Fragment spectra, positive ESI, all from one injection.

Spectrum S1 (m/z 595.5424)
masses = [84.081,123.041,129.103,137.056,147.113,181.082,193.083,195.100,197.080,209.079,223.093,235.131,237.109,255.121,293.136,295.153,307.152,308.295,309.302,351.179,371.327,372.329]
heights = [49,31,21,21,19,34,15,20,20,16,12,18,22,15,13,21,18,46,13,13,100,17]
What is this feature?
Tentative composition C36H71N2O4+. This scan alone may not settle the call. Estimated probability 0.72. It comes off at 584 s.
Structure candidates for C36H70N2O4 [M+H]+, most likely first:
  6-(hexadecanoylamino)-2-(tetradecanoylamino)hexanoic acid, CCCCCCCCCCCCCCCC(=O)NCCCCC(NC(=O)CCCCCCCCCCCCC)C(=O)O, p=14%
  6-(dodecanoylamino)-2-(octadecanoylamino)hexanoic acid, CCCCCCCCCCCCCCCCCC(=O)NC(CCCCNC(=O)CCCCCCCCCCC)C(=O)O, p=12%
  2-(hexadecanoylamino)-6-(tetradecanoylamino)hexanoic acid, CCCCCCCCCCCCCCCC(=O)NC(CCCCNC(=O)CCCCCCCCCCCCC)C(=O)O, p=12%
  something else, p=62%
Assigned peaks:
  371.327 C21H43N2O3+
  308.295 C20H38NO+
  147.113 C6H15N2O2+
  129.103 C6H13N2O+
  84.081 C5H10N+

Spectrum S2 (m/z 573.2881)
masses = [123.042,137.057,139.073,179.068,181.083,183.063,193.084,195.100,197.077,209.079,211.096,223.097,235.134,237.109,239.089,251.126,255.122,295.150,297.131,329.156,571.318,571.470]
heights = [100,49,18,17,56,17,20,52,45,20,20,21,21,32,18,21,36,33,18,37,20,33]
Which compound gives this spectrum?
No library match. No formula scored well. It comes off at 562 s.

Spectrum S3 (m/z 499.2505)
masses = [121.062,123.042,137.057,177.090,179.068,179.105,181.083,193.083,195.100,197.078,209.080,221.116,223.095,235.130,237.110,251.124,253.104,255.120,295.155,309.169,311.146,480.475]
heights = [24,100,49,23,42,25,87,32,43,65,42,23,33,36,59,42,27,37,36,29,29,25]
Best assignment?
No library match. Candidate ion formulas, none certain: C23H40NaO10+ 0.14. It comes off at 599 s.

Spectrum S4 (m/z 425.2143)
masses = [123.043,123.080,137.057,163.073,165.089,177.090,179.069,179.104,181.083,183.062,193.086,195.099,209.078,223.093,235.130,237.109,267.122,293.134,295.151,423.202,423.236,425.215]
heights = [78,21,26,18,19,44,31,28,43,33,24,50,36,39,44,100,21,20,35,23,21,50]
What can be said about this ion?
Likely formula C20H34O8 ([M+Na]+, ion C20H34NaO8+). Estimated probability 0.89. It comes off at 589 s.
Assigned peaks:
  425.215 C20H34NaO8+ precursor
  179.104 C9H16NaO2+
  165.089 C8H14NaO2+
  163.073 C8H12NaO2+
  123.080 C8H11O+

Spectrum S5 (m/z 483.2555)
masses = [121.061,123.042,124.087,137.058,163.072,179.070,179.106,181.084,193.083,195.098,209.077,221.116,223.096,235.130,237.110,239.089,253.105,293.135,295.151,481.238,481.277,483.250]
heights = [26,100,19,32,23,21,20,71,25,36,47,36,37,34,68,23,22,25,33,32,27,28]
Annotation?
Tentative composition C23H40NaO9+. This scan alone may not settle the call. Estimated probability 0.72. It comes off at 601 s.
Assigned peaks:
  293.135 C14H22NaO5+
  253.105 C11H18NaO5+
  239.089 C10H16NaO5+
  179.106 C11H15O2+
  163.072 C8H12NaO2+

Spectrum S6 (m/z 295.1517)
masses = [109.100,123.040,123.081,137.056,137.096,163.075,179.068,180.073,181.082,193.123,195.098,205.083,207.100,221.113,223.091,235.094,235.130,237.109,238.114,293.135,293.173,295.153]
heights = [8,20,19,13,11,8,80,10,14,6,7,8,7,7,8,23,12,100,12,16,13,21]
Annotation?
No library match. No formula scored well. Small ions: 137.096 C9H13O+, 123.081 C8H11O+. It comes off at 604 s.

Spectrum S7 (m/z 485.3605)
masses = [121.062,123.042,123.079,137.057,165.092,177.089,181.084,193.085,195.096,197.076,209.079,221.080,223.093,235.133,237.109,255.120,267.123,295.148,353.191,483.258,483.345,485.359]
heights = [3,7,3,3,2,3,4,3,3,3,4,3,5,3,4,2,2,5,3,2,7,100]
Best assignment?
Tentative composition C29H50NaO4+. Another ion of the same compound would help confirm this. It comes off at 552 s.

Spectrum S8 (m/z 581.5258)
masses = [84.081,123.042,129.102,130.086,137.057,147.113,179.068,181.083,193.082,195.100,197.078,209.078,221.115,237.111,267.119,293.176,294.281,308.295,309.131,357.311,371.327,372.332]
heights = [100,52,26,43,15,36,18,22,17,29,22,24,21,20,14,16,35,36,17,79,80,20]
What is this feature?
Likely formula C35H68N2O4 ([M+H]+, ion C35H69N2O4+). It comes off at 572 s.

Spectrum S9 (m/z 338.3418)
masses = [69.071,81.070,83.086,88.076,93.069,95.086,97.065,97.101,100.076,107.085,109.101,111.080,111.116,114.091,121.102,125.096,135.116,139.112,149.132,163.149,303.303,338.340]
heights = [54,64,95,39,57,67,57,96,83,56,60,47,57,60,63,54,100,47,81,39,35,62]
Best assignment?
Likely formula C22H43NO ([M+H]+, ion C22H44NO+). Estimated probability 0.95. It comes off at 578 s.
Assigned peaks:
  338.340 C22H44NO+ precursor
  163.149 C12H19+
  149.132 C11H17+
  139.112 C9H15O+
  135.116 C10H15+
  125.096 C8H13O+
  121.102 C9H13+
  114.091 C6H12NO+
  111.080 C7H11O+
  109.101 C8H13+
  107.085 C8H11+
  100.076 C5H10NO+
  97.101 C7H13+
  97.065 C6H9O+
  95.086 C7H11+
  93.069 C7H9+
  88.076 C4H10NO+
  83.086 C6H11+
  81.070 C6H9+
  69.071 C5H9+

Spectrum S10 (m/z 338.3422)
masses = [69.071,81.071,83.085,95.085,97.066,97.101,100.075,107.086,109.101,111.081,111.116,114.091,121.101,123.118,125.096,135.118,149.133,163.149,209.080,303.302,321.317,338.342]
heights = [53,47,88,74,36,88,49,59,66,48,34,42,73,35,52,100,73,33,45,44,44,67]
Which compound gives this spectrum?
The ion is C22H44NO+. Likely class: Fatty Acyls. Estimated probability 1.00. It comes off at 607 s.
Assigned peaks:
  338.342 C22H44NO+ precursor
  163.149 C12H19+
  149.133 C11H17+
  125.096 C8H13O+
  121.101 C9H13+
  114.091 C6H12NO+
  111.116 C8H15+
  111.081 C7H11O+
  109.101 C8H13+
  107.086 C8H11+
  100.075 C5H10NO+
  97.101 C7H13+
  95.085 C7H11+
  83.085 C6H11+
  81.071 C6H9+
  69.071 C5H9+

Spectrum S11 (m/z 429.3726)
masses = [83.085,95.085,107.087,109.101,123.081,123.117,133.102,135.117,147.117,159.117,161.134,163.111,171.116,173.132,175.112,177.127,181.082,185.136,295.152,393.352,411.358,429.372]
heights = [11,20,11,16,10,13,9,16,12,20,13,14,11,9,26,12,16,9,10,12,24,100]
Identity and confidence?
Likely formula C29H48O2 ([M+H]+, ion C29H49O2+). Estimated probability 0.84. It comes off at 553 s.
Structure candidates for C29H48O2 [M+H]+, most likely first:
  CCC(CCC(C)C1CCC2C3C(=O)C=C4CC(O)CCC4(C)C3CCC12C)C(C)C, p=23%
  6alpha-hydroxystigmast-4-en-3-one, CCC(CCC(C)C1CCC2C3CC(O)C4=CC(=O)CCC4(C)C3CCC12C)C(C)C, p=10%
  CCC(CCC(C)C1CCC2C3C(C=O)=C4CC(O)CCC4(C)C3CCC12C)C(C)C, p=5%
  something else, p=62%
Assigned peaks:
  429.372 C29H49O2+ precursor
  393.352 C29H45+ (2 H2O lost)
  177.127 C12H17O+
  175.112 C12H15O+
  173.132 C13H17+
  171.116 C13H15+
  163.111 C11H15O+
  159.117 C12H15+
  147.117 C11H15+
  135.117 C10H15+
  133.102 C10H13+
  123.117 C9H15+
  123.081 C8H11O+
  109.101 C8H13+
  95.085 C7H11+
  83.085 C6H11+

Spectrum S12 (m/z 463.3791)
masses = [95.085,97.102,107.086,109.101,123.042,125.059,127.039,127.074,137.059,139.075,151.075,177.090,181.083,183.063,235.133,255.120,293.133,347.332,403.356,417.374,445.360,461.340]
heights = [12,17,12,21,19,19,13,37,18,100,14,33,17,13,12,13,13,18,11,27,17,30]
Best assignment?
Tentative composition C29H51O4+. This scan alone may not settle the call. Estimated probability 0.90. It comes off at 553 s.
Structure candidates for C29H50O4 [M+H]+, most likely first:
  Alpha-Tocospiro A, CC(=O)C1(O)C(C)=C(C)C(=O)C12CCC(C)(CCCC(C)CCCC(C)CCCC(C)C)O2, p=13%
  CC(=O)C12OC(C)(CCCC(C)CCCC(C)CCCC(C)C)CCC1(O)C(=O)C(C)=C2C, p=4%
  (3beta,22R,23R,24S)-3,22,23-Trihydroxystigmastan-6-one, CCC(C(C)C)C(O)C(O)C(C)C1CCC2C3CC(=O)C4CC(O)CCC4(C)C3CCC12C, p=3%
  something else, p=80%
Assigned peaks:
  417.374 C28H49O2+ (CH2O2 lost)
  403.356 C27H47O2+ (C2H4O2 lost)
  347.332 C24H43O+
  151.075 C9H11O2+
  139.075 C8H11O2+
  127.039 C6H7O3+
  125.059 C7H9O2+
  109.101 C8H13+
  107.086 C8H11+
  95.085 C7H11+

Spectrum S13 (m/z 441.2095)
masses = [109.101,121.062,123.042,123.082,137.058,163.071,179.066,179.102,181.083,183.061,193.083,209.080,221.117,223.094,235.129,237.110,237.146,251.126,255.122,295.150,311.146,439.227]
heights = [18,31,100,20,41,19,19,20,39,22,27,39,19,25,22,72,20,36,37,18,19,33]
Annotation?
Likely formula C20H34O9 ([M+Na]+, ion C20H34NaO9+). This scan alone may not settle the call. Estimated probability 0.81. It comes off at 584 s.
Assigned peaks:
  311.146 C14H24NaO6+
  251.126 C12H20NaO4+
  237.146 C12H22NaO3+
  221.117 C13H17O3+
  109.101 C8H13+

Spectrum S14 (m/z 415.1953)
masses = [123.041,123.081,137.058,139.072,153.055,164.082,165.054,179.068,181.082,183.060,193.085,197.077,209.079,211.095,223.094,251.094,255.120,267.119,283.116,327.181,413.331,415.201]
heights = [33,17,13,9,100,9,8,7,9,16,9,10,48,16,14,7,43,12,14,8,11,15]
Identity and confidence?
Tentative composition C20H31O9+. This scan alone may not settle the call. It comes off at 584 s.

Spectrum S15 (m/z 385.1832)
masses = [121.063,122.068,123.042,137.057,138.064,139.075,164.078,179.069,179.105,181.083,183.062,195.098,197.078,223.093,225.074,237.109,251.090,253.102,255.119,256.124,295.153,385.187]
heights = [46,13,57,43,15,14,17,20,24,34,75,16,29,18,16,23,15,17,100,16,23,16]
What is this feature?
Tentative composition C17H30NaO8+. Estimated probability 0.60. It comes off at 594 s.
Assigned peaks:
  385.187 C17H30NaO8+ precursor
  179.105 C9H16NaO2+
  139.075 C8H11O2+

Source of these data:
Sample origin: Ceratotherium simum simum
MS platform: maXis
Preparation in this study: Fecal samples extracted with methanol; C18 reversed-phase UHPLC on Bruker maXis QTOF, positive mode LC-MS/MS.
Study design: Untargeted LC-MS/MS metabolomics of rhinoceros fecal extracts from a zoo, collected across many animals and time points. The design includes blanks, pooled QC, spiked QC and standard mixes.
Material: feces
Extract: methanol
Method: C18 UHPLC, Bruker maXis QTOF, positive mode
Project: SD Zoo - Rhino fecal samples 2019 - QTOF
